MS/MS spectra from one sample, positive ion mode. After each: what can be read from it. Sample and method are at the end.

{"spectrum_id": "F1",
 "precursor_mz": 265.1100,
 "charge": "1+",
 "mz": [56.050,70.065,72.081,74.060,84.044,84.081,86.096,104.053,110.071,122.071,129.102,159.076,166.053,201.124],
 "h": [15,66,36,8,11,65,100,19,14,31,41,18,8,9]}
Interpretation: Low-mass fragments fit 122.071 C6H8N3+, 110.071 C5H8N3+, 86.096 C5H12N+, 84.081 C5H10N+, 84.044 C4H6NO+, 74.060 C3H8NO+, 72.081 C4H10N+, 70.065 C4H8N+, 56.050 C3H6N+. Ranked ion formulas (unconfirmed): C14H18ClN2O+ 0.45. Elutes at 20 s.

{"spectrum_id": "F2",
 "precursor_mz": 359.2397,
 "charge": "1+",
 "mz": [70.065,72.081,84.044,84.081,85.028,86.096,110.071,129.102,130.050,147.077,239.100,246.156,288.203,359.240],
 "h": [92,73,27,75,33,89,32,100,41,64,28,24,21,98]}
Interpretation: Ranked ion formulas (unconfirmed): C15H31N6O4+ 0.82. Top candidate: [M+H]+ of C15H30N6O4. Under C15H31N6O4+: main product ions: 288.203 C12H26N5O3+, 246.156 C9H20N5O3+, 147.077 C5H11N2O3+, 130.050 C5H8NO3+, 129.102 C6H13N2O+, 110.071 C5H8N3+, 86.096 C5H12N+, 85.028 C4H5O2+, 84.081 C5H10N+, 84.044 C4H6NO+, 72.081 C4H10N+, 70.065 C4H8N+. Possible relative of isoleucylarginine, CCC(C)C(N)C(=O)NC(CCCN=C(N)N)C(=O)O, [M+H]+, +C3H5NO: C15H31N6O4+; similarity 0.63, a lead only. Elutes at 24 s.

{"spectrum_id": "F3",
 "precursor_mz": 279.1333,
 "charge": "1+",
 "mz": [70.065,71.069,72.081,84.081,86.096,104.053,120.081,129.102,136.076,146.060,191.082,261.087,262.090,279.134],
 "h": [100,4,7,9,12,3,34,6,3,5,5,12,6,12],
 "annotation": ["C4H8N+","","C4H10N+","C5H10N+","C5H12N+","","C8H10N+","C6H13N2O+","","C9H8NO+","C10H11N2O2+","","","C14H19N2O4+ precursor"]}
Interpretation: Tentatively prolyltyrosine, O=C(O)C(Cc1ccc(O)cc1)NC(=O)C1CCCN1 or a related isomer (C14H18N2O4, [M+H]+). Likely class: Carboxylic acids and derivatives. Elutes at 30 s.
Ranked candidates for C14H18N2O4 [M+H]+: prolyltyrosine, O=C(O)C(Cc1ccc(O)cc1)NC(=O)C1CCCN1 (0.63) | not listed (0.37)

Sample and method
Organism or sample type: Bacteroides dorei
Acquired on: Q Exactive
Preparation in this study: Bacterial cultures extracted from growth medium, analysed by untargeted LC-MS/MS on a Q Exactive.
Run details: time: 0 h; strain: G000156075 | Phocaeicola dorei DSM 17855; treatment: bile acids added; material: bacterial culture
Dataset: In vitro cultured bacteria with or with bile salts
Keywords: Bile acids, Mono-culture
